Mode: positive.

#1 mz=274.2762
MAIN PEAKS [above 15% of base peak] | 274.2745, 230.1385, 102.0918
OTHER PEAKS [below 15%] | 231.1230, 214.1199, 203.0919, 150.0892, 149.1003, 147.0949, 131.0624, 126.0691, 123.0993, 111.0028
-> Tentative composition C16H36NO2+. This scan alone may not settle the call. Retention time: 512 s.

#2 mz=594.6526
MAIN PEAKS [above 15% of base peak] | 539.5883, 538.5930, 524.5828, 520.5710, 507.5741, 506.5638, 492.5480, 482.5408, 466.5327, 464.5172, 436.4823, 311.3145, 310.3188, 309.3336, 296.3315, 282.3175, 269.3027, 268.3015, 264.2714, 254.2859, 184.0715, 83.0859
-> The ion is C40H84NO+. This scan alone may not settle the call. Retention time: 512 s.
Peak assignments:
- 83.0859 = C6H11+
- 254.2859 = C17H36N+
- 268.3015 = C18H38N+
- 282.3175 = C19H40N+
- 296.3315 = C20H42N+
- 464.5172 = C32H66N+
- 466.5327 = C32H68N+
- 492.5480 = C34H70N+
- 506.5638 = C35H72N+
- 524.5828 = C35H74NO+
- 538.5930 = C36H76NO+

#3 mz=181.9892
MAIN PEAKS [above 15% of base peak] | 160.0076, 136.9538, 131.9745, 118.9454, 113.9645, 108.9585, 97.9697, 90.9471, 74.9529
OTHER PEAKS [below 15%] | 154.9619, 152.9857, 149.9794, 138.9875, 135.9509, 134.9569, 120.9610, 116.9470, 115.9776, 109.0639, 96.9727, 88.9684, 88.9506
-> Reads as inorganic or metal-containing ion. Retention time: 620 s.

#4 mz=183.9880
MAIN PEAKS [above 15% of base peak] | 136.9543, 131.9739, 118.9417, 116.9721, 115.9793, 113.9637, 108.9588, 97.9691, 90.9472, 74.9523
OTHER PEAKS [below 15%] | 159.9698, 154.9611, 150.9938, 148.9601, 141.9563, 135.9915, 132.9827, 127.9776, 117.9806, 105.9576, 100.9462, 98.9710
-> Reads as inorganic or metal-containing ion. Retention time: 631 s.

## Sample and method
Species: Mus musculus
Mass spectrometer: maXis
Preparation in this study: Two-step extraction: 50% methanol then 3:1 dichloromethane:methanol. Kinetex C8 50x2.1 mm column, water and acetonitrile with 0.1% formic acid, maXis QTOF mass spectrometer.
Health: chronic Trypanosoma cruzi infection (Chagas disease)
Material: heart tissue
Dataset: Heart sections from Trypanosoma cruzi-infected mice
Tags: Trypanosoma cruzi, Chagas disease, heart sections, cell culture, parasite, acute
